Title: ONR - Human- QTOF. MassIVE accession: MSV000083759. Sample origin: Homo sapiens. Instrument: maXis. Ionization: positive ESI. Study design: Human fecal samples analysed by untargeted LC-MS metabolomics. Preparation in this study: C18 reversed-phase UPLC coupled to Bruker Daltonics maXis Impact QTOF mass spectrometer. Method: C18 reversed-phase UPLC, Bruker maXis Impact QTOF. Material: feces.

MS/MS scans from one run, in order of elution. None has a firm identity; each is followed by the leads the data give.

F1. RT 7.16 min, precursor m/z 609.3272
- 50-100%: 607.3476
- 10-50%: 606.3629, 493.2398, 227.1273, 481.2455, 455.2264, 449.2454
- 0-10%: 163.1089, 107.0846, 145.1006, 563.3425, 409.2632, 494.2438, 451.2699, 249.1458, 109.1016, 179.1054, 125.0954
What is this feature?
Small ions: 145.1006 C11H13+, 109.1016 C8H13+. Formula: undetermined. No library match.

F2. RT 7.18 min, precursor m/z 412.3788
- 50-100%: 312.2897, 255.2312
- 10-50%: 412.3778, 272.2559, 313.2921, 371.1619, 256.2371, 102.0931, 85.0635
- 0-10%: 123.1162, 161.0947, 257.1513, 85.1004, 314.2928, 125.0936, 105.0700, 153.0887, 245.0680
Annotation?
C25H50NO3+; most likely C25H49NO3 as [M+H]+. No structure assigned. Class: Fatty Acyls. This scan alone may not settle the call. Estimated probability 0.86.
Annotated peaks: 85.1004 C6H13+ | 105.0700 C8H9+ | 123.1162 C9H15+ | 255.2312 C16H31O2+ | 312.2897 C19H38NO2+ | 412.3778 C25H50NO3+ (precursor)
Possible structures for C25H49NO3 [M+H]+ (probability): CCCCCCCCCCCCCC(=O)OCCN1C(C)(C)CC(O)CC1(C)C (in silico) 0.18 | other 0.82

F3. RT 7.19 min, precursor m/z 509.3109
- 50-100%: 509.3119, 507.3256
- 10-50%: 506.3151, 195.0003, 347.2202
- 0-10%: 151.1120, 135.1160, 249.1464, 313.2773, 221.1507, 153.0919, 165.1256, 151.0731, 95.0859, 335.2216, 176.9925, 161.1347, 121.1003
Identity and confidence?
Small ions: 151.1120 C10H15O+, 95.0859 C7H11+. Formula: undetermined. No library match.

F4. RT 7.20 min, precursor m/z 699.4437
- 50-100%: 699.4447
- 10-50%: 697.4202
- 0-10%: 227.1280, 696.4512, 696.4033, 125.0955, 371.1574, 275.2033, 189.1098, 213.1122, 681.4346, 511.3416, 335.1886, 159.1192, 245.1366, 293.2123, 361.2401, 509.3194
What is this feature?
Neutral losses: H2O to 681.4346. Formula: undetermined. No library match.

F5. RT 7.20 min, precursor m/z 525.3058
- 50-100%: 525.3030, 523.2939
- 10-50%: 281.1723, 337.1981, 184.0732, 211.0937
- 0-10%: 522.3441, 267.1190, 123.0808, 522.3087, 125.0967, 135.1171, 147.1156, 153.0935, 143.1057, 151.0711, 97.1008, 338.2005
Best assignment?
Small ions: 135.1171 C10H15+, 123.0808 C8H11O+, 97.1008 C7H13+. Formula: undetermined. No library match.

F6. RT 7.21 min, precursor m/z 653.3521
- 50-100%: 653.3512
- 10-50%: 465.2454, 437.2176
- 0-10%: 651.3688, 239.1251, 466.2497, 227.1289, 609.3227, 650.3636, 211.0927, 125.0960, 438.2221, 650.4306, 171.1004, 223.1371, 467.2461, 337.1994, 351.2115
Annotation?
Ion formula probably C32H54NaO12+. Estimated probability 0.57.
Annotated peaks: 125.0960 C8H13O+ | 239.1251 C11H20NaO4+ | 351.2115 C27H27+ | 437.2176 C23H33O8+ | 465.2454 C23H38NaO8+ | 467.2461 C19H40NaO11+ | 609.3227 C30H50NaO11+ | 653.3512 C32H54NaO12+ (precursor)

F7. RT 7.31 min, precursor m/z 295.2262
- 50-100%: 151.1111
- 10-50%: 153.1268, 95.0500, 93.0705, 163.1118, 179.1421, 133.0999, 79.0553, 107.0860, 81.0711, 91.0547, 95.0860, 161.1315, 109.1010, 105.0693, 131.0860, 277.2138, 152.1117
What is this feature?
Tentatively the lipid FA 18:3;O (C18H30O3, [M+H]+). Estimated probability 0.61.
Annotated peaks: 91.0547 C7H7+ | 93.0705 C7H9+ | 95.0500 C6H7O+ | 95.0860 C7H11+ | 105.0693 C8H9+ | 107.0860 C8H11+ | 109.1010 C8H13+ | 131.0860 C10H11+ | 151.1111 C10H15O+ | 153.1268 C10H17O+ | 161.1315 C12H17+ | 163.1118 C11H15O+ | 179.1421 C12H19O+

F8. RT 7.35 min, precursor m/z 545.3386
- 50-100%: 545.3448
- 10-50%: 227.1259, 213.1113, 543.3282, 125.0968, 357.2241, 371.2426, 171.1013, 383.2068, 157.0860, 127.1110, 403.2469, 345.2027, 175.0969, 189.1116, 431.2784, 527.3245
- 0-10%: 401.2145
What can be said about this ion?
Small ions: 171.1013 C9H15O3+, 157.0860 C8H13O3+. Formula: undetermined. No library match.

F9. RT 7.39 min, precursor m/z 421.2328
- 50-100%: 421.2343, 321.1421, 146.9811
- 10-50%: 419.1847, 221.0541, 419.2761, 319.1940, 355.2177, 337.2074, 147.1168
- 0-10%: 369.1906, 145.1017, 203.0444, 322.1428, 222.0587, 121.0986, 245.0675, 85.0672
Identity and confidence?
The ion is C18H39NaO7P+.

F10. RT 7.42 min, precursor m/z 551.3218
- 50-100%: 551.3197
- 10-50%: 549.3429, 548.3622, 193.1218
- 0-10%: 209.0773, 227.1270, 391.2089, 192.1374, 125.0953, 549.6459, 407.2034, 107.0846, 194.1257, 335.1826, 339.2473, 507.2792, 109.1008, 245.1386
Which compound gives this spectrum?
Small ions: 109.1008 C8H13+. Formula: undetermined. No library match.

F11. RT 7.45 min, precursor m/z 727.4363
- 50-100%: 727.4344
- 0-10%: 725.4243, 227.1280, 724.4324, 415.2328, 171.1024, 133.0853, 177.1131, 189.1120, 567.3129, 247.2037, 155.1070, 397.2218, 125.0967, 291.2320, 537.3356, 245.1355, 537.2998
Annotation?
Small ions: 155.1070 C9H15O2+. Formula: undetermined. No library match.

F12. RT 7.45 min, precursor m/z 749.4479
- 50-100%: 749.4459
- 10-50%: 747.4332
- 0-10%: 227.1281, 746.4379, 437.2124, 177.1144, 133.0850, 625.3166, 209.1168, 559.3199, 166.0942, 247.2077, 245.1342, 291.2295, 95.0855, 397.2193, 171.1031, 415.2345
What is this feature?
Small ions: 95.0855 C7H11+. Formula: undetermined. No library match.

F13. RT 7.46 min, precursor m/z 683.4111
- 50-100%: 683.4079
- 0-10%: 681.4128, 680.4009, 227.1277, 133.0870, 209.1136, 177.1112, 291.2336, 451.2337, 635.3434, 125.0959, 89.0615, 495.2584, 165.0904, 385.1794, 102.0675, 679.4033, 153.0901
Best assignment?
Small ions: 125.0959 C8H13O+. Formula: undetermined. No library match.

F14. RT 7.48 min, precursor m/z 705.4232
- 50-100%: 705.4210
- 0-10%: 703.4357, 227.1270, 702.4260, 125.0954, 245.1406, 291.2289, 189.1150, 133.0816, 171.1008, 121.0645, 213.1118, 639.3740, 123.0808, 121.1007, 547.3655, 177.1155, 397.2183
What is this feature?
Small ions: 123.0808 C8H11O+, 121.1007 C9H13+, 121.0645 C8H9O+. Formula: undetermined. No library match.

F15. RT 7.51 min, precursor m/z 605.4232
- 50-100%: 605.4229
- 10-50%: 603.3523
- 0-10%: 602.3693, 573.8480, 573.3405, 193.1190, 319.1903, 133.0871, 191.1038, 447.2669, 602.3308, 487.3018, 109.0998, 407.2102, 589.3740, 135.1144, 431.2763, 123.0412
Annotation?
Ion formula probably C30H62NaO10+.

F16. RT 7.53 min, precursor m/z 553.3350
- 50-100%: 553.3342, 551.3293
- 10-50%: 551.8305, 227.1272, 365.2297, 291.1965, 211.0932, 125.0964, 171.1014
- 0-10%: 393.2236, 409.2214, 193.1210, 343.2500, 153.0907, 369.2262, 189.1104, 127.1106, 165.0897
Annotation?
Ion formula probably C28H50NaO9+.

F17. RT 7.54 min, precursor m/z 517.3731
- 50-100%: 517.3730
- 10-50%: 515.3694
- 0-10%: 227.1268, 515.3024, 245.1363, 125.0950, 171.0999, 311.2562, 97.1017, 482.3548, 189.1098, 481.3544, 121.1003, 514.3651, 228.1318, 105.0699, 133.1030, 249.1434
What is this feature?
Small ions: 105.0699 C8H9+, 97.1017 C7H13+. Formula: undetermined. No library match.

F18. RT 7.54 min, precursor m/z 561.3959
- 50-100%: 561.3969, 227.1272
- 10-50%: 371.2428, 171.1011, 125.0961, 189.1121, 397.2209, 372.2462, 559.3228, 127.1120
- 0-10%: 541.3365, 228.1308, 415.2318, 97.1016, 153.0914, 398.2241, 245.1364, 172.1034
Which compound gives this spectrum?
Small ions: 153.0914 C9H13O2+, 127.1120 C8H15O+, 125.0961 C8H13O+, 97.1016 C7H13+. Formula: undetermined. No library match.

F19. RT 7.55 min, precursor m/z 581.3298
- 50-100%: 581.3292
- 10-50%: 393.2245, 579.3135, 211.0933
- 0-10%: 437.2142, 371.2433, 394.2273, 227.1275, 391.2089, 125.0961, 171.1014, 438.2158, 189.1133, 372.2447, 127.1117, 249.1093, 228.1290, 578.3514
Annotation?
Ion formula probably C29H50NaO10+.
Annotated peaks: 125.0961 C8H13O+ | 127.1117 C8H15O+ | 171.1014 C9H15O3+ | 211.0933 C9H16NaO4+ | 227.1275 C12H19O4+ | 249.1093 C12H18NaO4+ | 371.2433 C20H35O6+ | 391.2089 C20H32NaO6+ | 393.2245 C20H34NaO6+ | 437.2142 C21H34NaO8+ | 581.3292 C29H50NaO10+ (precursor)

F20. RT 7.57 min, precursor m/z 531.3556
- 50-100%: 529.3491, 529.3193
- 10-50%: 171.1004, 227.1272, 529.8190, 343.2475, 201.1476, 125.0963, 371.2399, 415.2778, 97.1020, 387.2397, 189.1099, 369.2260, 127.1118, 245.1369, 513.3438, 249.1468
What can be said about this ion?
Neutral losses: H2O to 513.3438. Small ions: 127.1118 C8H15O+, 125.0963 C8H13O+. Formula: undetermined. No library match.

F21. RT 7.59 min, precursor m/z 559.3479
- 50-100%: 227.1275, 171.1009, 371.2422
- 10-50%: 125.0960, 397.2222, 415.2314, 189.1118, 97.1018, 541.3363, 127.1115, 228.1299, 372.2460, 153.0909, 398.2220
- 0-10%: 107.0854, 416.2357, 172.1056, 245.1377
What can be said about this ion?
Ion formula probably C29H51O10+.
Annotated peaks: 97.1018 C7H13+ | 107.0854 C8H11+ | 125.0960 C8H13O+ | 127.1115 C8H15O+ | 153.0909 C9H13O2+ | 171.1009 C9H15O3+ | 189.1118 C9H17O4+ | 227.1275 C12H19O4+ | 245.1377 C12H21O5+ | 371.2422 C20H35O6+ | 397.2222 C21H33O7+ | 415.2314 C21H35O8+ | 541.3363 C29H49O9+

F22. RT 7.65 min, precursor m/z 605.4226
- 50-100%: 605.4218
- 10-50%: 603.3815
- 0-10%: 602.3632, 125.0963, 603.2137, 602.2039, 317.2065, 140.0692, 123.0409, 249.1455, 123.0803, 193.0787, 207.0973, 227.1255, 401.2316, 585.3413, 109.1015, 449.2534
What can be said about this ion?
Small ions: 125.0963 C8H13O+, 123.0803 C8H11O+, 109.1015 C8H13+. Formula: undetermined. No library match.

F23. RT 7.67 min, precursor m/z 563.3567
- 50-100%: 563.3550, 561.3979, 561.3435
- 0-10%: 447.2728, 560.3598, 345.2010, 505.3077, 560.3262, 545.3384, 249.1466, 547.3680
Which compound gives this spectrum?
Ion formula probably C30H52NaO8+. This scan alone may not settle the call.

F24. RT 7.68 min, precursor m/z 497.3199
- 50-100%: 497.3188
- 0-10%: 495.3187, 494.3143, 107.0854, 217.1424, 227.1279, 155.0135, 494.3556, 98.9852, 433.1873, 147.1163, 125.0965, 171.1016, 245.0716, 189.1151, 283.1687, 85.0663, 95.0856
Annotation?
Small ions: 171.1016 C9H15O3+, 147.1163 C11H15+, 125.0965 C8H13O+, 107.0854 C8H11+, 95.0856 C7H11+. Formula: undetermined. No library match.

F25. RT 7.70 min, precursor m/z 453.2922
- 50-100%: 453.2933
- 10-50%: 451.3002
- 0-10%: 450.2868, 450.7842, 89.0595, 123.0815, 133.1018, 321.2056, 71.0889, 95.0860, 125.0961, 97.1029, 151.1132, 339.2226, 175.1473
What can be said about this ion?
Small ions: 125.0961 C8H13O+, 95.0860 C7H11+, 89.0595 C4H9O2+. Possible markers: 89.0595 (polyethylene glycol unit). Formula: undetermined. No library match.
